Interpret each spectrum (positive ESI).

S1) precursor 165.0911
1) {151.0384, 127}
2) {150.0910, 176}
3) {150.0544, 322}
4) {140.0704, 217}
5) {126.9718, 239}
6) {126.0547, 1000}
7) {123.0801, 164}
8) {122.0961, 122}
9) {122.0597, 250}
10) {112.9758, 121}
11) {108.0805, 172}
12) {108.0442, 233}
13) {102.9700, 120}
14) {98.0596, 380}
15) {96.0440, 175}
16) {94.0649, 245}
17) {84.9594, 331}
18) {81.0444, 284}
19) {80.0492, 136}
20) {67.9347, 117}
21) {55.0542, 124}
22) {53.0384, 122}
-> Neutral losses: C2H2O to 123.0801. Fragments with one fitting formula: 123.0801 C8H11O+, 122.0597 C7H8NO+, 108.0805 C7H10N+, 108.0442 C6H6NO+, 98.0596 C5H8NO+, 96.0440 C5H6NO+, 94.0649 C6H8N+, 55.0542 C4H7+, 53.0384 C4H5+. Elutes at 0.3 min.

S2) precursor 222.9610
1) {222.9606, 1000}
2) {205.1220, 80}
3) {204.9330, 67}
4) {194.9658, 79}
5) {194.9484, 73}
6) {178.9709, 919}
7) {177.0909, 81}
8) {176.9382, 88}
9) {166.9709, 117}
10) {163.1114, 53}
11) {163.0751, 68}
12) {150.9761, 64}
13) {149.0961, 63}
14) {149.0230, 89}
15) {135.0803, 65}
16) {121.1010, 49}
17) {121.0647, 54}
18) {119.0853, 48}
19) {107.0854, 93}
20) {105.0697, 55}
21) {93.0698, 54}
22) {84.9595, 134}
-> Neutral losses: CO2 to 178.9709. Elutes at 0.5 min.

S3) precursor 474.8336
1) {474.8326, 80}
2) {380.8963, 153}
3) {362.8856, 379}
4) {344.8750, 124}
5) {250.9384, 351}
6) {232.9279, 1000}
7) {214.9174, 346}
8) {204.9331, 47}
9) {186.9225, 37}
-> Reads as inorganic or metal-containing ion. (p = 0.80). Elutes at 0.5 min.

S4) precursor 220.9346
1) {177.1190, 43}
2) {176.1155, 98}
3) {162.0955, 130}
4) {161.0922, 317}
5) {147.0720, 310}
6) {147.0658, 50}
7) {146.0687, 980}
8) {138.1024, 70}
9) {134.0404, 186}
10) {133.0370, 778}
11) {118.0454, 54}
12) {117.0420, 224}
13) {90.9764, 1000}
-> Unassigned. Elutes at 0.5 min.

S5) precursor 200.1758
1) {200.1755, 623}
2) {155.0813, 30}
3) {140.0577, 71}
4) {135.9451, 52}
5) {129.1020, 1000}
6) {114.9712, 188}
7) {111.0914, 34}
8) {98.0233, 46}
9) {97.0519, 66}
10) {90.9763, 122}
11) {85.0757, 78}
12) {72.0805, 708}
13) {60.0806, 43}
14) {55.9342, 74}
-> The ion is C10H22N3O+. This scan alone may not settle the call. (p = 0.95). Elutes at 0.5 min.
Annotated peaks: 200.1755: C10H22N3O+ precursor; 129.1020: C6H13N2O+ (loss of C4H9N); 85.0757: C4H9N2+ (loss of C6H13NO); 72.0805: C4H10N+ (loss of C6H12N2O); 60.0806: C3H10N+ (loss of C7H12N2O)

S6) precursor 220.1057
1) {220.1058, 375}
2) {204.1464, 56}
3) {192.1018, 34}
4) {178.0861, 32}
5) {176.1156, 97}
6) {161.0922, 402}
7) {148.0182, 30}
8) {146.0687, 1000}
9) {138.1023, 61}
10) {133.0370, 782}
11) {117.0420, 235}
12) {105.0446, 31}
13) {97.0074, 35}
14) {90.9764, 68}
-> Tentatively Hercynine, C[N+](C)(C)C(Cc1cnc[nH]1)C(=O)[O-] (C9H15N3O2, [M+Na]+). Likely class: Carboxylic acids and derivatives. (p = 0.56). Elutes at 0.6 min.
Annotated peaks: 220.1058: C9H15N3NaO2+ precursor; 176.1156: C8H15N3Na+ (loss of CO2); 146.0687: C6H9N3Na+ (loss of C3H6O2); 138.1023: C7H12N3+ (loss of C2H3NaO2); 133.0370: C5H6N2NaO+ (loss of C4H9NO); 117.0420: C5H6N2Na+ (loss of C4H9NO2)
Possible structures for C9H15N3O2 [M+Na]+ (probability): 0.56 Hercynine, C[N+](C)(C)C(Cc1cnc[nH]1)C(=O)[O-]; 0.44 none of these

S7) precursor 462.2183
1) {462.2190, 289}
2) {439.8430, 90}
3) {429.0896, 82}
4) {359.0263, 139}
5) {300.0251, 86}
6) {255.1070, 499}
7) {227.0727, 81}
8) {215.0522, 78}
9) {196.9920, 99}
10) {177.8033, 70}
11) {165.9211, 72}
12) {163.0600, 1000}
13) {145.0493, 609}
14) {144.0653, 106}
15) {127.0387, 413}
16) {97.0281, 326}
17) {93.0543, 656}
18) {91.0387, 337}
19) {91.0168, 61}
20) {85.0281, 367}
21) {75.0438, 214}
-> Ion C17H36NO13+, likely [M+NH4]+ of C17H32O13; structure open. (p = 0.79). Elutes at 0.6 min.
Annotated peaks: 462.2190: C17H36NO13+ precursor; 255.1070: C9H19O8+; 196.9920: C4H5O9+; 163.0600: C6H11O5+; 145.0493: C6H9O4+; 127.0387: C6H7O3+; 97.0281: C5H5O2+; 93.0543: C3H9O3+; 91.0387: C3H7O3+; 85.0281: C4H5O2+; 75.0438: C3H7O2+

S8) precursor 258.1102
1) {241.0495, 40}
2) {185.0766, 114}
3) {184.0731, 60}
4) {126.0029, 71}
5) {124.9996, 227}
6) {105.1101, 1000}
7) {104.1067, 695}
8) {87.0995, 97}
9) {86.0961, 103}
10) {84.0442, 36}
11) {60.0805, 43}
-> The ion is C8H21NO6P+. Much of the strong signal is not assigned to this ion. Elutes at 0.6 min.

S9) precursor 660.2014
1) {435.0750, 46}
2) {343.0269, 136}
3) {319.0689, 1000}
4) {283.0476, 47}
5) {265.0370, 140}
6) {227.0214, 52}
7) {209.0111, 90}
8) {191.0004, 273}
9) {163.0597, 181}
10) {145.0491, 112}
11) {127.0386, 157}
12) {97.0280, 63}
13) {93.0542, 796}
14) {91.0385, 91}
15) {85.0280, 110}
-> Fragments with one fitting formula: 163.0597 C6H11O5+, 145.0491 C6H9O4+, 127.0386 C6H7O3+, 97.0280 C5H5O2+, 93.0542 C3H9O3+, 91.0385 C3H7O3+, 85.0280 C4H5O2+. Ranked ion formulas (unconfirmed): C23H39N3O17P+ (score 0.10, explains 100%). Elutes at 0.7 min.

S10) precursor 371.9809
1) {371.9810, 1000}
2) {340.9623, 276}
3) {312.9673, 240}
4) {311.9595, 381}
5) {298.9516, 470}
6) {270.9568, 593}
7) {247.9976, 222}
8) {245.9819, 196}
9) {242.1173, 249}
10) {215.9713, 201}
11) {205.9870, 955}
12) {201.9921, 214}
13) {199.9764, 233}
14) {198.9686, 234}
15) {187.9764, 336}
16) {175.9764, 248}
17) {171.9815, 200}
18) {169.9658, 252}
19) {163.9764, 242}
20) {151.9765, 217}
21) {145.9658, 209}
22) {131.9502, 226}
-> Reads as inorganic or metal-containing ion. (p = 0.80). Elutes at 0.7 min.

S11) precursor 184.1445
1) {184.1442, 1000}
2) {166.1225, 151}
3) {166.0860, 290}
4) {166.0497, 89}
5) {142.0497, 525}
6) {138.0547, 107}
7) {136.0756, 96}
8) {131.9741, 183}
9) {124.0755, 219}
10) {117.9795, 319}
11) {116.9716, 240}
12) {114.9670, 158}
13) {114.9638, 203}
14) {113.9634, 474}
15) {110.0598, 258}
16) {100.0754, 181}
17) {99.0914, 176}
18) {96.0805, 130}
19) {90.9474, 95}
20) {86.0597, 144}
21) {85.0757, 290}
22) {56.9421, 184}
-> Ion formula probably C9H18N3O+. The call may need more than this one scan. Elutes at 1.0 min.

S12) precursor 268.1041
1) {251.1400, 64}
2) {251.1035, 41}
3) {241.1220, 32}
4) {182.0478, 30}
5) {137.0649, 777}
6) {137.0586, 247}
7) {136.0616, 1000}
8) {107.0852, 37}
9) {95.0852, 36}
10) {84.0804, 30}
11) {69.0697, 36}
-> Tentatively Adenosine, Nc1ncnc2c1ncn2C1OC(CO)C(O)C1O or a related isomer (C10H13N5O4, [M+H]+). (p = 0.69). Elutes at 1.0 min.
Annotated peaks: 136.0616: C5H6N5+ (loss of C5H8O4)
Possible structures for C10H13N5O4 [M+H]+ (probability): 0.11 Adenosine, Nc1ncnc2c1ncn2C1OC(CO)C(O)C1O; 0.06 2-(6-aminopurin-9-yl)oxane-3,4,5-triol, Nc1ncnc2c1ncn2C1OCC(O)C(O)C1O; 0.05 2-(hydroxymethyl)-5-(2-imino-1H-purin-9-yl)oxolane-3,4-diol, N=c1nc2c(c[nH]1)ncn2C1OC(CO)C(O)C1O; 0.78 none of these

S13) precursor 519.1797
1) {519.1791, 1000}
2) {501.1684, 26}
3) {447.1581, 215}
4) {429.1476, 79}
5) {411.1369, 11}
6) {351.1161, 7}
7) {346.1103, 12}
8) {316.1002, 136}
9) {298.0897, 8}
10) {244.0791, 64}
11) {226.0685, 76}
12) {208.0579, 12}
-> Likely (NAG)(NAM)-None, CC(=O)NC1C(OC2C(CO)OC(O)C(NC(C)=O)C2OC(C)C(=O)O)OC(CO)C(O)C1O (C19H32N2O13, [M+Na]+). Likely class: Organooxygen compounds. (p = 0.74). Elutes at 1.1 min.
Annotated peaks: 519.1791: C19H32N2NaO13+ precursor; 501.1684: C19H30N2NaO12+ (loss of H2O); 447.1581: C16H28N2NaO11+ (loss of C3H4O2); 429.1476: C16H26N2NaO10+ (loss of C3H6O3); 411.1369: C16H24N2NaO9+ (loss of C3H8O4); 346.1103: C12H21NNaO9+ (loss of C7H11NO4); 316.1002: C11H19NNaO8+; 244.0791: C8H15NNaO6+; 226.0685: C8H13NNaO5+; 208.0579: C8H11NNaO4+
Possible structures for C19H32N2O13 [M+Na]+ (probability): 0.74 (NAG)(NAM)-None, CC(=O)NC1C(OC2C(CO)OC(O)C(NC(C)=O)C2OC(C)C(=O)O)OC(CO)C(O)C1O; 0.10 CC(=O)NC(C=O)C(OC(C)C(=O)O)C(OC1OC(CO)C(O)C(O)C1NC(C)=O)C(O)CO; 0.03 beta-MurNAc-(1->4)-GlcpNAc, CC(=O)NC1C(O)OC(CO)C(OC2OC(CO)C(O)C(OC(C)C(=O)O)C2NC(C)=O)C1O; 0.13 none of these

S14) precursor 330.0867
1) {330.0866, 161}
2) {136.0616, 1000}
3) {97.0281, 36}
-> Fragments with one fitting formula: 136.0616 C5H6N5+. Ranked ion formulas (unconfirmed): C11H16N5O5S+ (score 0.87, explains 86%). Top candidate: [M+H]+ of C11H15N5O5S. Elutes at 1.1 min.

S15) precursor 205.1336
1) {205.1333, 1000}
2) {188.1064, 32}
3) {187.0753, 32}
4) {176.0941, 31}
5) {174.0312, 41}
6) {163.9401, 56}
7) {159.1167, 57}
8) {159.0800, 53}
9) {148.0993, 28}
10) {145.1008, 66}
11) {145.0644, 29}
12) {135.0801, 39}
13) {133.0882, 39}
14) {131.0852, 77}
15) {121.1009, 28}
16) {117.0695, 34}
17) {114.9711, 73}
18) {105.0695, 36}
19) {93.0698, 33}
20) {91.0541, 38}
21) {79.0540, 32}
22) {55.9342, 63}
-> Ion formula probably C12H17N2O+. (p = 0.65). Elutes at 1.1 min.
Annotated peaks: 205.1333: C12H17N2O+ precursor; 188.1064: C12H14NO+ (loss of NH3); 176.0941: C10H12N2O+•; 159.0800: C11H11O+ (loss of CH6N2); 148.0993: C9H12N2+•; 145.1008: C11H13+ (loss of CH4N2O); 145.0644: C10H9O+ (loss of C2H8N2); 135.0801: C9H11O+ (loss of C3H6N2); 131.0852: C10H11+ (loss of C2H6N2O); 121.1009: C9H13+ (loss of C3H4N2O); 117.0695: C9H9+ (loss of C3H8N2O); 105.0695: C8H9+ (loss of C4H8N2O); 93.0698: C7H9+ (loss of C5H8N2O); 91.0541: C7H7+ (loss of C5H10N2O); 79.0540: C6H7+ (loss of C6H10N2O)

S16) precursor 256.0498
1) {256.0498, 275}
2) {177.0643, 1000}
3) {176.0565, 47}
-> Unknown. Elutes at 1.3 min.

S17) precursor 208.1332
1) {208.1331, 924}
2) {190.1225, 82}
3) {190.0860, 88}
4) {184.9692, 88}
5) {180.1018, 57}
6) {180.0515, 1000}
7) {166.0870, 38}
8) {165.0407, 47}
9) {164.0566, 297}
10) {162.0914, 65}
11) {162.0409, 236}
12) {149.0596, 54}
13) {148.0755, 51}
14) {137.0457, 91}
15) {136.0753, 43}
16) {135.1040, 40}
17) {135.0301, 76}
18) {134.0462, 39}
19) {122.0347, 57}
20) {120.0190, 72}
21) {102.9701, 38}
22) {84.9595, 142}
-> Ion formula probably C12H18NO2+. Elutes at 1.3 min.

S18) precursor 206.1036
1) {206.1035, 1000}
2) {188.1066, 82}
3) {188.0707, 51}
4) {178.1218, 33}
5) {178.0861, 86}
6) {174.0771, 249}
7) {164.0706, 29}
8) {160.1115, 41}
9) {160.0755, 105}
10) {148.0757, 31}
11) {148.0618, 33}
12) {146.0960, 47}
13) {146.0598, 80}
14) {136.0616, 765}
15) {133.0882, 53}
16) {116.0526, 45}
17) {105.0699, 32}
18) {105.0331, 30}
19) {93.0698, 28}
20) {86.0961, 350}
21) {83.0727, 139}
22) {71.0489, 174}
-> Neutral losses: CH4O to 174.0771. Ranked ion formulas (unconfirmed): C9H12N5O+ (score 0.80, explains 65%). Assuming C9H12N5O+: assigned ions: 174.0771 C8H8N5+, 148.0618 C6H6N5+, 136.0616 C5H6N5+, 71.0489 C4H7O+. Elutes at 1.4 min.

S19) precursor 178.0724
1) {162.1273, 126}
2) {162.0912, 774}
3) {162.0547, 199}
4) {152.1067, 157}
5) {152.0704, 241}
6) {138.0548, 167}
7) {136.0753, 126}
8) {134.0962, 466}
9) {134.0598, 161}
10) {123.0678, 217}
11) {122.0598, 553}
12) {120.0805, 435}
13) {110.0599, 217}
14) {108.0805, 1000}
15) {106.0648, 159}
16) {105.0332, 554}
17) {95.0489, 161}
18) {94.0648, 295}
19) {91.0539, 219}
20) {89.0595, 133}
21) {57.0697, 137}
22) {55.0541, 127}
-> The ion is C7H8N5O+. This scan alone may not settle the call. Elutes at 1.4 min.

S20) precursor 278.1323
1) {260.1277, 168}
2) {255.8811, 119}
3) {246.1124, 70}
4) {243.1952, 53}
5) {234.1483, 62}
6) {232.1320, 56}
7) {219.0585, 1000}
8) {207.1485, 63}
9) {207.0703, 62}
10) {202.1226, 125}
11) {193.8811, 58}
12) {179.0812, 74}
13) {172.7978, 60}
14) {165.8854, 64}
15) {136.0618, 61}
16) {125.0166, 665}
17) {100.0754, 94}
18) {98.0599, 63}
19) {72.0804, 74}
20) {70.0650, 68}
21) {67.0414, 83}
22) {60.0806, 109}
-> Neutral losses: C3H9N to 219.0585. Ranked ion formulas (unconfirmed): C14H20N3OS+ (score 0.63, explains 63%). Top candidate: [M+H]+ of C14H19N3OS. Assuming C14H20N3OS+: fragment formulas: 219.0585 C11H11N2OS+, 207.1485 C12H19N2O+, 202.1226 C13H16NO+, 125.0166 C5H5N2S+, 100.0754 C5H10NO+, 98.0599 C5H8NO+, 72.0804 C4H10N+, 70.0650 C4H8N+, 60.0806 C3H10N+. Elutes at 1.5 min.

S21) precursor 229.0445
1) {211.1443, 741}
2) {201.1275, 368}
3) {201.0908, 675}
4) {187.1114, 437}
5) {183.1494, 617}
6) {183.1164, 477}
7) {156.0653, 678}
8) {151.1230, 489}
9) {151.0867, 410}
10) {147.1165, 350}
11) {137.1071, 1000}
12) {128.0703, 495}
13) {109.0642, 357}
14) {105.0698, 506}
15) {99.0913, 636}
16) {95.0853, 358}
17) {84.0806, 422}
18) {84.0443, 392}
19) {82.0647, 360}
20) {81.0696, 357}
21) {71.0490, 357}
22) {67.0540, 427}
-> The ion is C7H6N6NaO2+. This ion alone may not settle the call. Elutes at 1.5 min.

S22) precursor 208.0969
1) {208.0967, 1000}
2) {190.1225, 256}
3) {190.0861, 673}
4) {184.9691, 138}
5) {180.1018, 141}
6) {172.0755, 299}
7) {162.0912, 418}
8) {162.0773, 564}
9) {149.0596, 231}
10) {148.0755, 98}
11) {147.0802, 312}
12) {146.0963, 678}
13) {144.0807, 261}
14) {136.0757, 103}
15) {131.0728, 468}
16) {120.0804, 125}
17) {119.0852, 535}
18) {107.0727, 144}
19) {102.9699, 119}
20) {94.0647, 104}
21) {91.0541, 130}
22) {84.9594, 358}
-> Ion C11H14NO3+, likely [M+H]+ of C11H13NO3; structure open. (p = 0.83). Elutes at 1.5 min.
Annotated peaks: 208.0967: C11H14NO3+ precursor; 190.0861: C11H12NO2+ (loss of H2O); 180.1018: C10H14NO2+ (loss of CO); 172.0755: C11H10NO+ (loss of 2 H2O); 162.0912: C10H12NO+ (loss of CH2O2); 149.0596: C9H9O2+ (loss of C2H5NO); 148.0755: C9H10NO+ (loss of C2H4O2); 147.0802: C10H11O+ (loss of CH3NO2); 146.0963: C10H12N+ (loss of CH2O3); 144.0807: C10H10N+ (loss of CH2O2 + H2O); 136.0757: C8H10NO+ (loss of C3H4O2); 131.0728: C9H9N+•; 120.0804: C8H10N+ (loss of C3H4O3); 119.0852: C9H11+ (loss of C2H3NO3); 107.0727: C7H9N+•; 94.0647: C6H8N+ (loss of C5H6O3); 91.0541: C7H7+ (loss of C4H7NO3)

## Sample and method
Instrument: Orbitrap Fusion Lumos
Preparation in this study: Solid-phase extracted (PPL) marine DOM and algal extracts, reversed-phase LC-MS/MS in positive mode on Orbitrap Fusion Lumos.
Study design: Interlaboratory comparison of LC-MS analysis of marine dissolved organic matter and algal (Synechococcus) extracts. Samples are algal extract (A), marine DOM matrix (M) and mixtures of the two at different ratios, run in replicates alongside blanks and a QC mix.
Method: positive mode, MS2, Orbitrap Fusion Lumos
Material: algal extract
Dataset: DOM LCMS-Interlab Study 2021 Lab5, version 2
